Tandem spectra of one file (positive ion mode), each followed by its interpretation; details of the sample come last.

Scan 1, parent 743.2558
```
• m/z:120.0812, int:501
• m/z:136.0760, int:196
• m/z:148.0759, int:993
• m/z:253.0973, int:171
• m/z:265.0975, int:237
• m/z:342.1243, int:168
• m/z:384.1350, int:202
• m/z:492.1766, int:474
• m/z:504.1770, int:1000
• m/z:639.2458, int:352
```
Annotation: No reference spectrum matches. No confident formula. By mass alone: 136.0760 C8H10NO+, 120.0812 C8H10N+. Energy setting: 27.5.

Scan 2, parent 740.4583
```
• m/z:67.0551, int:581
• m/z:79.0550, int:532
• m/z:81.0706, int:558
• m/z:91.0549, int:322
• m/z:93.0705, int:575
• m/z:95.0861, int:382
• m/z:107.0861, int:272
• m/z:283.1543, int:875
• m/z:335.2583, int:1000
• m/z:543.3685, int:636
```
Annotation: Ion formula probably C39H66NO12+. Energy setting: 27.5.
Annotated peaks: 543.3685 = C33H51O6+ loss of C6H15NO6; 335.2583 = C21H35O3+; 283.1543 = C15H23O5+; 107.0861 = C8H11+; 95.0861 = C7H11+; 93.0705 = C7H9+; 91.0549 = C7H7+; 81.0706 = C6H9+; 79.0550 = C6H7+; 67.0551 = C5H7+

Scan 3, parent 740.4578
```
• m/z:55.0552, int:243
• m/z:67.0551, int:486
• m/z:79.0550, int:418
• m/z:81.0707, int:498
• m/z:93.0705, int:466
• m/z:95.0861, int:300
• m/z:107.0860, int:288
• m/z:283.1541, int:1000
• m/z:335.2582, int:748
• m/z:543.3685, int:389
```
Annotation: Ion formula probably C39H66NO12+. Energy setting: 27.5.
Annotated peaks: 543.3685 = C33H51O6+ loss of C6H15NO6; 335.2582 = C21H35O3+; 283.1541 = C15H23O5+; 107.0860 = C8H11+; 95.0861 = C7H11+; 93.0705 = C7H9+; 81.0707 = C6H9+; 79.0550 = C6H7+; 67.0551 = C5H7+; 55.0552 = C4H7+

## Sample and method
Study organism: Perilla frutescens
Mass spectrometer: Q Exactive
Study: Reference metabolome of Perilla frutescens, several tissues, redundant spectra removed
